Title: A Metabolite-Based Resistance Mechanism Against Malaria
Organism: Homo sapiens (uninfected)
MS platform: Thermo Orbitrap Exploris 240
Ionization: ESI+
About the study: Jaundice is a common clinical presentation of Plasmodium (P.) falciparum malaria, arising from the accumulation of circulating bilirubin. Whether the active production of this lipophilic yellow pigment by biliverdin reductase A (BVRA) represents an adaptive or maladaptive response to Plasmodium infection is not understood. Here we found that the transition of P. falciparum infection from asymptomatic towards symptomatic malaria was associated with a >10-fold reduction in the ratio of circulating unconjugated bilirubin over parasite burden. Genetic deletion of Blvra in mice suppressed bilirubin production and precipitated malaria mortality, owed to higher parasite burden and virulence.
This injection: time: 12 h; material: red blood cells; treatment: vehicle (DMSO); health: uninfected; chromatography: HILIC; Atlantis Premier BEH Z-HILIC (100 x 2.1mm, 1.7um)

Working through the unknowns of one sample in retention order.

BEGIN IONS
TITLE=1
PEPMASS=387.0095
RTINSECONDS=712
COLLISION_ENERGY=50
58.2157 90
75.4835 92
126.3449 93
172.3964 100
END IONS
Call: The ion is C10H13KN4O8P+. Another ion of the same compound would help confirm this. Some main peaks are unassigned, so the spectrum may be mixed.

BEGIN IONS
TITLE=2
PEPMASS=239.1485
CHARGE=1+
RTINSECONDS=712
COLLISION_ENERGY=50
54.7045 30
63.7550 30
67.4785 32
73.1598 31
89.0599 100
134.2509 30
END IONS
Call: The ion is C10H23O6+. This scan alone may not settle the call.

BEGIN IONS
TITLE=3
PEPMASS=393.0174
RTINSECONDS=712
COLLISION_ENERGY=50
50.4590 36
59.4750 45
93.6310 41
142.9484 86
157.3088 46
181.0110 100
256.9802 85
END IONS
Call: Likely inorganic or metal-containing ion. (p = 0.80)

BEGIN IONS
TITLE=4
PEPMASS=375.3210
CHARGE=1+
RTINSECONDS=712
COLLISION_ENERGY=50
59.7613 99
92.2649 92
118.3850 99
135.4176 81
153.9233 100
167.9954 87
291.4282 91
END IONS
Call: Ion formula probably C20H43N2O4+. This scan alone may not settle the call. Some main peaks are unassigned, so the spectrum may be mixed.

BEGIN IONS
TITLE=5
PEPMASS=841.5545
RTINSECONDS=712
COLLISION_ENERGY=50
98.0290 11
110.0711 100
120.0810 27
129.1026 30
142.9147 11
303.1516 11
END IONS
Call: Fragments with one fitting formula: 120.0810 C8H10N+, 110.0711 C5H8N3+.

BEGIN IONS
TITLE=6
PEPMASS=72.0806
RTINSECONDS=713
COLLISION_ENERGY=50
44.0494 15 C2H6N+ (loss of C2H4)
47.1052 6
50.7402 7
53.3908 8
55.0541 57 C4H7+ (loss of NH3)
72.0807 100 precursor
END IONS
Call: Ion C4H10N+, likely [M+H]+ of C4H9N; structure open. (p = 0.88).
Structure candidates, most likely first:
- Pyrrolidine, C1CCNC1 as [M+H]+, p=0.22
- 1-aminobutan-2-ol, CCC(O)CN as [M+H-H2O]+, p=0.03
- something else, p=0.75

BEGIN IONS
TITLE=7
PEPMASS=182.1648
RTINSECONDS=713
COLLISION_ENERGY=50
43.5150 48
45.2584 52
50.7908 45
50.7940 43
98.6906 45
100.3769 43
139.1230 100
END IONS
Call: The ion is C10H20N3+. This scan alone may not settle the call. Some main peaks are unassigned, so the spectrum may be mixed.

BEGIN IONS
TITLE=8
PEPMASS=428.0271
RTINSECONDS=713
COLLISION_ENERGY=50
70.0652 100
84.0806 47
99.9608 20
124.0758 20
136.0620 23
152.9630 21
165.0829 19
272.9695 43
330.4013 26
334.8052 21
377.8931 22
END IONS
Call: Likely inorganic or metal-containing ion. This scan alone may not settle the call. (p = 0.78) The spectrum may be mixed.

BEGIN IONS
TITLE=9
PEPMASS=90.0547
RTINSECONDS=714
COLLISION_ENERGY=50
44.0494 100 C2H6N+ (loss of CH2O2)
45.9148 8
72.0807 61
END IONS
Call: Ion C3H8NO2+, likely [M+H]+ of C3H7NO2; structure open. (p = 0.76).
Structure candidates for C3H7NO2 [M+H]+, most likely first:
- Sarcosine, CNCC(=O)O, p=0.14
- beta-Alanine, NCCC(=O)O, p=0.03
- Alanine, CC(N)C(=O)O, p=0.03
- something else, p=0.80

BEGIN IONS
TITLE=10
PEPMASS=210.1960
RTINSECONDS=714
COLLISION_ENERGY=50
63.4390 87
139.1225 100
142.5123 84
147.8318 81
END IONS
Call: Ion formula probably C12H24N3+. This scan alone may not settle the call. Some main peaks are unassigned, so the spectrum may be mixed.

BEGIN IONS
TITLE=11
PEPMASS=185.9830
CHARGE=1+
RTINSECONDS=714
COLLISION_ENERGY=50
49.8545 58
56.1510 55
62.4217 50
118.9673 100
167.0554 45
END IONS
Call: Likely inorganic or metal-containing ion. This scan alone may not settle the call. (p = 0.78)

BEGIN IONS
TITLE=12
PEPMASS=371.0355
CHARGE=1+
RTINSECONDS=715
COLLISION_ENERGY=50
119.0102 82 C5H4NaO2+
120.9660 100
159.0275 75 C5H4N4NaO+
234.9980 20
291.3449 8
END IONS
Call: Likely Inosine-5'-monophosphate, O=c1nc[nH]c2c1ncn2C1OC(COP(=O)(O)O)C(O)C1O (C10H13N4O8P, [M+Na]+). Class: Purine nucleotides. (p = 0.74).
Structure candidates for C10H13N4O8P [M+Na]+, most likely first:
- Inosine-5'-monophosphate, O=c1nc[nH]c2c1ncn2C1OC(COP(=O)(O)O)C(O)C1O, p=0.74
- something else, p=0.26

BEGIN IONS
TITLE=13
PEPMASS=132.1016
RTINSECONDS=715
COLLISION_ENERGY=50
44.0494 18 C2H6N+ (loss of C4H8O2)
69.0698 8 C5H9+ (loss of CH5NO2)
86.0963 100 C5H12N+ (loss of CH2O2)
90.0548 8 C3H8NO2+ (loss of C3H6)
132.1023 5 precursor
END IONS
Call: [M+H]+ of C6H13NO2; a weak lead is Leucine, CC(C)CC(N)C(=O)O or something close to it. Class: Carboxylic acids and derivatives. (p = 0.54).
Structure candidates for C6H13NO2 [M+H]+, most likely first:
- Leucine, CC(C)CC(N)C(=O)O, p=0.27
- Isoleucine, CCC(C)C(N)C(=O)O, p=0.10
- something else, p=0.63

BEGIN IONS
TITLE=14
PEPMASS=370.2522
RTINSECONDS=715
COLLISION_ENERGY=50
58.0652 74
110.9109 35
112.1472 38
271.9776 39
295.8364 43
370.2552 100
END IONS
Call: Ion formula probably C18H33N4O4+. The selected precursor is its M+1 isotope peak.

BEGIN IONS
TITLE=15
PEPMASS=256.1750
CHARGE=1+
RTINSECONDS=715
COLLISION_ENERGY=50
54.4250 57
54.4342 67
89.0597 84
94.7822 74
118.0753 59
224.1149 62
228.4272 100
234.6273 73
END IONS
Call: The ion is C10H26NO6+. Another ion of the same compound would help confirm this. Some main peaks are unassigned, so the spectrum may be mixed.

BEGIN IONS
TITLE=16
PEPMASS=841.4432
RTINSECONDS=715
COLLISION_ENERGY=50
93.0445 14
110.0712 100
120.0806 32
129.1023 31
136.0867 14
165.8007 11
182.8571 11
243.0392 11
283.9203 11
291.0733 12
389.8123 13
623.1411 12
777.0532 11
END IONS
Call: Fragments with one fitting formula: 136.0867 C7H10N3+, 129.1023 C6H13N2O+, 120.0806 C8H10N+, 110.0712 C5H8N3+, 93.0445 C5H5N2+. The spectrum may be mixed.

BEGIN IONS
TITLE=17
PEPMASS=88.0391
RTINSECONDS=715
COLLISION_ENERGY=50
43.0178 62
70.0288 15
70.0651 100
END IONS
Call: The ion is C3H6NO2+. May be an in-source fragment. The spectrum may be mixed.

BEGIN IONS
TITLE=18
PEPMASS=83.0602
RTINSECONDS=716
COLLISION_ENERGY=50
42.0338 100 C2H4N+ (loss of C2H3N)
83.0603 35 precursor
END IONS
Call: The ion is C4H7N2+. This scan alone may not settle the call. (p = 0.97)

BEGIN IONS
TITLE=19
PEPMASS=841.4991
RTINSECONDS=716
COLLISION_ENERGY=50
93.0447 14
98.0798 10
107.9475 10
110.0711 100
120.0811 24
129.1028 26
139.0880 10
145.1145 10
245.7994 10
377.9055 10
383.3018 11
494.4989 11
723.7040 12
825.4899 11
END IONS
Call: Fragments with one fitting formula: 120.0811 C8H10N+, 110.0711 C5H8N3+, 93.0447 C5H5N2+. The spectrum may be mixed.

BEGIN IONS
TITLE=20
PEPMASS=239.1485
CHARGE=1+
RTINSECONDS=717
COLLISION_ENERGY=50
89.0597 100 C4H9O2+
141.1650 21
186.0835 23
END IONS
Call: [M+H]+ of C10H22O6; best candidate, uncertain: pentaethylene glycol, OCCOCCOCCOCCOCCO. (p = 0.52).
Structure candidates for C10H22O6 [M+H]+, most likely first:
- pentaethylene glycol, OCCOCCOCCOCCOCCO, p=0.52
- something else, p=0.48

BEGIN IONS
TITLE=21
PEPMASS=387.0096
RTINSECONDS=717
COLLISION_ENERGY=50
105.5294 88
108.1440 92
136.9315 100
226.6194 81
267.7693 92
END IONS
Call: The ion is C10H13KN4O8P+. Another ion of the same compound would help confirm this. Some main peaks are unassigned, so the spectrum may be mixed.

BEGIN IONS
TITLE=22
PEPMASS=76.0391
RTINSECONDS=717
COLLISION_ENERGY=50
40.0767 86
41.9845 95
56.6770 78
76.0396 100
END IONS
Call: Ion formula probably C2H6NO2+. This scan alone may not settle the call. Some main peaks are unassigned, so the spectrum may be mixed.
